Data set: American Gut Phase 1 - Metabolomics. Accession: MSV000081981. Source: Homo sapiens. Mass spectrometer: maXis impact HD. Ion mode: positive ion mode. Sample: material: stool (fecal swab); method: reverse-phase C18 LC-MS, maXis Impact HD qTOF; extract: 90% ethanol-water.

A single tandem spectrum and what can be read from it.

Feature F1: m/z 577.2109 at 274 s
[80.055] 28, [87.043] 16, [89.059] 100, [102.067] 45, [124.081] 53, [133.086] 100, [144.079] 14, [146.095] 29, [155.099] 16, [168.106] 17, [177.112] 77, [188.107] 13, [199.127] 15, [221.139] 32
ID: Small ions: 89.059 C4H9O2+, 87.043 C4H7O2+. No confident formula. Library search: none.
